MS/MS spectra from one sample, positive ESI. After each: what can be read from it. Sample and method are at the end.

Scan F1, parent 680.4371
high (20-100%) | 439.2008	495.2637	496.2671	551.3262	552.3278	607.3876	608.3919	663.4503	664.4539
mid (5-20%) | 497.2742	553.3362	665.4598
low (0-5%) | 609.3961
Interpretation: Formula candidates: C37H62NO10+ (79% of fragment height). Retention 800 s.

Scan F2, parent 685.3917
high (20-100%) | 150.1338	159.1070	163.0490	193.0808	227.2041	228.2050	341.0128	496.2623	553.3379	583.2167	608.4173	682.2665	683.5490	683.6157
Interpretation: Likely siloxane background ion. A better scan would help confirm this. Retention 797 s.

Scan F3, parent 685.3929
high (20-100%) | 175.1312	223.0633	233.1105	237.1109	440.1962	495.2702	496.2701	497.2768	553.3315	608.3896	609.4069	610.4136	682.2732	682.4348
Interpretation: Likely siloxane background ion. A better scan would help confirm this. Retention 798 s.

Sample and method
Organism listed for the study: Colostethus panamansis
Mass spectrometer: maXis
Medium: R2A broth
Extract: ethyl acetate
Setting: dorsal skin
Dataset: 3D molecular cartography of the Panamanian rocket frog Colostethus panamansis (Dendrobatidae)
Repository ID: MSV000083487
